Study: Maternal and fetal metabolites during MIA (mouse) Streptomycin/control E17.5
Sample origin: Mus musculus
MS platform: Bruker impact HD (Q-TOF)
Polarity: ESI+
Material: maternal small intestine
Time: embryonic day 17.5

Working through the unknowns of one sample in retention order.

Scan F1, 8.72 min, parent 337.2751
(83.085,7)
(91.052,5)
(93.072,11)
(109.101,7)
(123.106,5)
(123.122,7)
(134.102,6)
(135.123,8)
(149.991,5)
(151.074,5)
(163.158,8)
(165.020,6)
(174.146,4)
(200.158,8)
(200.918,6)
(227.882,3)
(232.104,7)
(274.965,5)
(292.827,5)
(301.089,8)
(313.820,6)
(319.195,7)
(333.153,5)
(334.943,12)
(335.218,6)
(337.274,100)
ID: Composition C21H37O3+; not identified further. A better scan would help confirm this.

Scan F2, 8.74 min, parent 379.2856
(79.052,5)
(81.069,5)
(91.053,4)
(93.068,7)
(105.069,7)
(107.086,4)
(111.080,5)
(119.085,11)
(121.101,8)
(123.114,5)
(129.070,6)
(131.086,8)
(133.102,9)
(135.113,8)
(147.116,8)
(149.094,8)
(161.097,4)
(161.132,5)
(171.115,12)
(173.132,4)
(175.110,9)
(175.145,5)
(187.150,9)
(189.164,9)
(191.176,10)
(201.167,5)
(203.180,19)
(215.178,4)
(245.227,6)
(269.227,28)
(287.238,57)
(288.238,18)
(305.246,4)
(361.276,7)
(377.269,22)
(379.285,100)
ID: Ion C23H39O4+, likely [M+H]+ of C23H38O4; structure open.
Annotated peaks: 379.285 = precursor; 361.276 = C23H37O3+ (H2O lost); 287.238 = C20H31O+ (C3H8O3 lost); 269.227 = C20H29+ (C3H10O4 lost); 245.227 = C18H29+ (C5H10O4 lost); 203.180 = C15H23+ (C8H16O4 lost); 189.164 = C14H21+ (C9H18O4 lost); 161.132 = C12H17+; 161.097 = C11H13O+; 133.102 = C10H13+; 131.086 = C10H11+; 129.070 = C10H9+; 121.101 = C9H13+; 111.080 = C7H11O+; 107.086 = C8H11+; 91.053 = C7H7+; 81.069 = C6H9+

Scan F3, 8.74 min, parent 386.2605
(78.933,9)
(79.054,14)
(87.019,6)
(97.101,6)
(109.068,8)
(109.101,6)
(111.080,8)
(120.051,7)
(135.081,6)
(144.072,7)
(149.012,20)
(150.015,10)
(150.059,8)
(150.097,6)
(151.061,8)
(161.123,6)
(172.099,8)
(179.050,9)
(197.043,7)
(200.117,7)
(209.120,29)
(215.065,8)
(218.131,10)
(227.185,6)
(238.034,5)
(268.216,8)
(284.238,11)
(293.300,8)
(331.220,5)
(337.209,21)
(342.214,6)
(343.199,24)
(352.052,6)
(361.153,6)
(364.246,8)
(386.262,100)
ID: Small ions: 135.081 C9H11O+, 109.101 C8H13+, 97.101 C7H13+, 79.054 C6H7+. No formula scored well. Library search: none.
